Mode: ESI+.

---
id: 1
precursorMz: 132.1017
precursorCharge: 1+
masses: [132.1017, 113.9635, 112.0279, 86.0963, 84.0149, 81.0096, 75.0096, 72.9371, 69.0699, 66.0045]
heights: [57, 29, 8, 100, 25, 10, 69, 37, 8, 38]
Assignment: C6H14NO2+; most likely C6H13NO2 as [M+H]+. No structure assigned. Much of the strong signal is not assigned to this ion. RT 1.5 min.

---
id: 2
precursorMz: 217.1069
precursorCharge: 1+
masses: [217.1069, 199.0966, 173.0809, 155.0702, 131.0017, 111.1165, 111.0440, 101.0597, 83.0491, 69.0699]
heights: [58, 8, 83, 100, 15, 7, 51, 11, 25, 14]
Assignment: Tentatively Lactone G (AA-DEG), O=C1CCCCC(=O)OCCOCCO1 (C10H16O5, [M+H]+). RT 1.5 min.
Peaks: 69.0699 C5H9+ (C5H8O5 lost); 83.0491 C5H7O+ (C5H10O4 lost); 101.0597 C5H9O2+ (C5H8O3 lost); 111.0440 C6H7O2+ (C4H10O3 lost); 111.1165 C8H15+ (C2H2O5 lost); 155.0702 C8H11O3+ (C2H6O2 lost); 173.0809 C8H13O4+ (C2H4O lost); 199.0966 C10H15O4+ (H2O lost); 217.1069 C10H17O5+ precursor
Ranked candidates for C10H16O5 [M+H]+: Lactone G (AA-DEG), O=C1CCCCC(=O)OCCOCCO1, p=0.61; something else, p=0.39

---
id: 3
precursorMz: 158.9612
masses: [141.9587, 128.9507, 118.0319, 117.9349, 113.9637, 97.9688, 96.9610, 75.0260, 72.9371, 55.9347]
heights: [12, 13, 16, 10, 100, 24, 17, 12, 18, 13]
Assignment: Reads as inorganic or metal-containing ion. RT 1.5 min.

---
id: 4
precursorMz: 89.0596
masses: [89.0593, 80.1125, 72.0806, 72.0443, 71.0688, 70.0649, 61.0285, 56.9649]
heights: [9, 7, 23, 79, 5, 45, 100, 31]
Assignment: Losses from the precursor: C2H4 to 61.0285. Small ions: 61.0285 C2H5O2+. No formula scored well. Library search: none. RT 1.5 min.

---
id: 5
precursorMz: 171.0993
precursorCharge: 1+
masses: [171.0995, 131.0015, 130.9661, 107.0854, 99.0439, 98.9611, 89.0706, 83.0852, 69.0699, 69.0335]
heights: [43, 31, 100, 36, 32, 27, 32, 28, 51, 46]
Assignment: Tentative composition C7H16NaO3+. This ion alone may not settle the call. Much of the strong signal is not assigned to this ion. RT 1.5 min.

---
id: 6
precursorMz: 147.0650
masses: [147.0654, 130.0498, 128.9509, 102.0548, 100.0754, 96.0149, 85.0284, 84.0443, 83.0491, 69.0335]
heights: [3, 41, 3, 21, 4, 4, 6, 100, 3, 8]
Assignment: Tentative composition C6H11O4+. Possibly formed in the source. Much of the strong signal is not assigned to this ion. RT 1.5 min.

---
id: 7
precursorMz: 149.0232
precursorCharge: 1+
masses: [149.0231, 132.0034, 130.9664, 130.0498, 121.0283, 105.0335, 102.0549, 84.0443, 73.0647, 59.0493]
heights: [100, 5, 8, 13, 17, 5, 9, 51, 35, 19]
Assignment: Tentative composition C8H5O3+. Possibly formed in the source. RT 1.5 min.

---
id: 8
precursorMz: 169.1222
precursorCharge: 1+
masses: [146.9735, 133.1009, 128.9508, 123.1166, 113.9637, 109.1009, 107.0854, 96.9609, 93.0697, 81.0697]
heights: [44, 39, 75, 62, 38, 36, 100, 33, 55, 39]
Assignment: C10H17O2+; most likely C10H16O2 as [M+H]+. No structure assigned. RT 1.5 min.
Peaks: 81.0697 C6H9+ (C4H8O2 lost); 93.0697 C7H9+ (C3H8O2 lost); 107.0854 C8H11+ (C2H6O2 lost); 109.1009 C8H13+ (C2H4O2 lost); 123.1166 C9H15+ (CH2O2 lost); 133.1009 C10H13+ (2 H2O lost)

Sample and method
Listed for the study as a whole: Aspergillaceae sp., Meruliaceae sp.
Mass spectrometer: Q Exactive Plus
Material: surface swab of wetted wood coupon (microbial growth)
Method: reverse phase LC-MS/MS, Q Exactive Plus
Extract: ethanol swab extract
Data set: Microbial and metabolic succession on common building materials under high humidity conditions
